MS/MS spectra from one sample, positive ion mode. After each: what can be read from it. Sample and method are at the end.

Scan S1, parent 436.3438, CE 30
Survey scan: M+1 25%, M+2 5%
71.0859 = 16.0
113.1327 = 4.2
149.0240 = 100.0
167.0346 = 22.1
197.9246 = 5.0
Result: Ion C26H46NO4+, likely [M+NH4]+ of C26H42O4; structure open. Estimated probability 0.93. Retention 4.9 min.
Ranked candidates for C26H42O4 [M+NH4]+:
- Dinonyl phthalate, CCCCCCCCCOC(=O)c1ccccc1C(=O)OCCCCCCCCC (0.11)
- Octyl decyl phthalate, CCCCCCCCCCOC(=O)c1ccccc1C(=O)OCCCCCCCC (0.05)
- 1-O-heptyl 2-O-undecyl benzene-1,2-dicarboxylate, CCCCCCCCCCCOC(=O)c1ccccc1C(=O)OCCCCCCC (0.04)
- bis(2-ethylheptyl) benzene-1,2-dicarboxylate, CCCCCC(CC)COC(=O)c1ccccc1C(=O)OCC(CC)CCCCC (0.03)
- other (0.77)
Fragment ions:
- 167.0346 = C8H7O4+
- 149.0240 = C8H5O3+
- 113.1327 = C8H17+
- 71.0859 = C5H11+

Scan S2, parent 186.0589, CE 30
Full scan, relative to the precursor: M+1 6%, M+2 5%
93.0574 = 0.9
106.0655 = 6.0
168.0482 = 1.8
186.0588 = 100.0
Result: Best ion formula, uncertain: C8H12NO2S+. The call may need more than this one scan. Estimated probability 0.74. Retention 4.9 min.
Fragment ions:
- 186.0588 = precursor
- 168.0482 = C8H10NOS+
- 106.0655 = C7H8N+
- 93.0574 = C6H7N+•

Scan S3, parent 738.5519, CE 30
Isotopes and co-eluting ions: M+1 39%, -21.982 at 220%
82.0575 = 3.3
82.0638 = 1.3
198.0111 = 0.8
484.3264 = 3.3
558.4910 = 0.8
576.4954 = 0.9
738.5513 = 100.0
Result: Likely the lipid HexCer 34:1;O3 (C40H77NO9, [M+Na]+). Retention 4.9 min.

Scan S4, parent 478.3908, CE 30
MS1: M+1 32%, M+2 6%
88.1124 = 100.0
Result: Best ion formula, uncertain: C29H52NO4+. Estimated probability 0.81. Retention 4.9 min.
Fragment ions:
- 88.1124 = C5H14N+

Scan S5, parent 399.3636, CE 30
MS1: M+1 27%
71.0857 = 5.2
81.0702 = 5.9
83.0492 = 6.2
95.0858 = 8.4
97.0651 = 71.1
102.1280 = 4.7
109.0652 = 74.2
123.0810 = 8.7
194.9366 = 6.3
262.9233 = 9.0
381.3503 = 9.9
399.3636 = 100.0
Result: Tentatively campest-4-en-3-one, CC(C)C(C)CCC(C)C1CCC2C3CCC4=CC(=O)CCC4(C)C3CCC12C (C28H46O, [M+H]+). Estimated probability 0.68. Retention 4.9 min.
Ranked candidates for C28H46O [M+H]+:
- campest-4-en-3-one, CC(C)C(C)CCC(C)C1CCC2C3CCC4=CC(=O)CCC4(C)C3CCC12C (0.68)
- CCC(C)CCCC(C)C1CCC2C3CCC4=CC(=O)CCC4(C)C3CCC12C (0.03)
- other (0.29)
Fragment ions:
- 399.3636 = precursor
- 123.0810 = C8H11O+
- 109.0652 = C7H9O+
- 97.0651 = C6H9O+
- 95.0858 = C7H11+
- 83.0492 = C5H7O+
- 81.0702 = C6H9+
- 71.0857 = C5H11+

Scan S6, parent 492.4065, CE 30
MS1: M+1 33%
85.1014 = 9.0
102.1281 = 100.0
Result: Best ion formula, uncertain: C30H54NO4+. Estimated probability 0.81. Retention 4.9 min.
Fragment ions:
- 85.1014 = C6H13+

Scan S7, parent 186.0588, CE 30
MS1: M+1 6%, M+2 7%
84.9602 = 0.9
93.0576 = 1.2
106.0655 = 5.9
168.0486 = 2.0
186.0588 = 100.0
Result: Best ion formula, uncertain: C8H12NO2S+. Estimated probability 0.62. Retention 4.9 min.
Fragment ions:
- 186.0588 = precursor
- 168.0486 = C8H10NOS+
- 106.0655 = C7H8N+
- 93.0576 = C6H7N+•

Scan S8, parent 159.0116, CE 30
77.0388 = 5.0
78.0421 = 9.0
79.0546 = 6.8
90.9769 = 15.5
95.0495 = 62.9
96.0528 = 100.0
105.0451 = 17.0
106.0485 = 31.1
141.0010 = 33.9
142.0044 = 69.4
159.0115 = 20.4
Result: Ion formula C6H7O3S+; adduct and structure open. Much of the strong signal is not assigned to this ion. The spectrum may be mixed. Retention 4.9 min.

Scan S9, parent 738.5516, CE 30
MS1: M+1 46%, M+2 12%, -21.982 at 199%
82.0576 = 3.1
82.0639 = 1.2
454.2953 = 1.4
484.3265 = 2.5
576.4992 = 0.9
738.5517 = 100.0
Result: Ion formula C40H77NNaO9+; adduct and structure open. Likely class: Sphingolipids. This ion alone may not settle the call. Estimated probability 0.98. Retention 4.9 min.
Fragment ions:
- 738.5517 = precursor
- 576.4992 = C34H67NNaO4+
- 484.3265 = C24H47NNaO7+
- 82.0639 = C3H9NNa+

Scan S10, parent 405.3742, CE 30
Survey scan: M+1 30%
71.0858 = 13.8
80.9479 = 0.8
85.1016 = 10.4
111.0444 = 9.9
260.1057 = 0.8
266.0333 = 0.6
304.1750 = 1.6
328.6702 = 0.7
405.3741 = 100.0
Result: Tentatively 5-henicosylbenzene-1,3-diol, CCCCCCCCCCCCCCCCCCCCCc1cc(O)cc(O)c1 or a related isomer (C27H48O2, [M+H]+). Estimated probability 0.61. Retention 4.9 min.
Ranked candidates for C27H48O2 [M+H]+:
- 5-henicosylbenzene-1,3-diol, CCCCCCCCCCCCCCCCCCCCCc1cc(O)cc(O)c1 (0.33)
- 4-henicosoxyphenol, CCCCCCCCCCCCCCCCCCCCCOc1ccc(O)cc1 (0.05)
- 2-henicosylbenzene-1,3-diol, CCCCCCCCCCCCCCCCCCCCCc1c(O)cccc1O (0.05)
- other (0.57)
Fragment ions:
- 405.3741 = precursor
- 111.0444 = C6H7O2+
- 85.1016 = C6H13+
- 71.0858 = C5H11+

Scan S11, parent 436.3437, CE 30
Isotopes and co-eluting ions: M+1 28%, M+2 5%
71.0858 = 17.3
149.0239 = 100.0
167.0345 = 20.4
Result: Ion C26H46NO4+, likely [M+NH4]+ of C26H42O4; structure open. Estimated probability 0.93. Retention 5.0 min.
Ranked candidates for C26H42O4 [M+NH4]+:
- Dinonyl phthalate, CCCCCCCCCOC(=O)c1ccccc1C(=O)OCCCCCCCCC (0.11)
- Octyl decyl phthalate, CCCCCCCCCCOC(=O)c1ccccc1C(=O)OCCCCCCCC (0.05)
- 1-O-heptyl 2-O-undecyl benzene-1,2-dicarboxylate, CCCCCCCCCCCOC(=O)c1ccccc1C(=O)OCCCCCCC (0.04)
- bis(2-ethylheptyl) benzene-1,2-dicarboxylate, CCCCCC(CC)COC(=O)c1ccccc1C(=O)OCC(CC)CCCCC (0.03)
- other (0.77)
Fragment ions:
- 167.0345 = C8H7O4+
- 149.0239 = C8H5O3+
- 71.0858 = C5H11+

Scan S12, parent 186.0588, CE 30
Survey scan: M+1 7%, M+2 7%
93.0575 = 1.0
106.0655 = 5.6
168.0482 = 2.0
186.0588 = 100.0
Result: Best ion formula, uncertain: C8H12NO2S+. The call may need more than this one scan. Estimated probability 0.73. Retention 5.0 min.
Fragment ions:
- 186.0588 = precursor
- 168.0482 = C8H10NOS+
- 106.0655 = C7H8N+
- 93.0575 = C6H7N+•

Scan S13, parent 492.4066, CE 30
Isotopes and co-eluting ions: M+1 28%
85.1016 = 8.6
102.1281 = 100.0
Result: Best ion formula, uncertain: C30H54NO4+. Estimated probability 0.81. Retention 5.0 min.
Fragment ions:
- 85.1016 = C6H13+

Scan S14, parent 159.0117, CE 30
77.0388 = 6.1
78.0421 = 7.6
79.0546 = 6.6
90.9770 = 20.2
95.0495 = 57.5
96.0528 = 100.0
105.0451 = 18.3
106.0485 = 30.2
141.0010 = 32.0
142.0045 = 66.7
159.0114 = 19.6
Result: Ion formula C6H7O3S+; adduct and structure open. Much of the strong signal is not assigned to this ion. The spectrum may be mixed. Retention 5.0 min.

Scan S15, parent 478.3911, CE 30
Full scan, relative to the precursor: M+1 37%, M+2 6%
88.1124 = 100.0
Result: Best ion formula, uncertain: C29H52NO4+. Estimated probability 0.89. Retention 5.0 min.
Fragment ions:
- 88.1124 = C5H14N+

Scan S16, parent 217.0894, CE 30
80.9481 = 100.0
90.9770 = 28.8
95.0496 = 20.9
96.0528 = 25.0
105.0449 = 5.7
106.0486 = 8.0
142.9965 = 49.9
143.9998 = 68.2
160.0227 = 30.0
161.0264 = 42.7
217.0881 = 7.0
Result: Losses from the precursor: C4H8 to 161.0264. Fragments with one fitting formula: 95.0496 C6H7O+. Retention 5.0 min.

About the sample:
Sample origin: Homo sapiens
Instrument: Thermo Q Exactive Plus Orbitrap
This injection: method: CSH, positive mode; material: jejunum lumen supernatant; time: time point 11; factor: Time point 11
Data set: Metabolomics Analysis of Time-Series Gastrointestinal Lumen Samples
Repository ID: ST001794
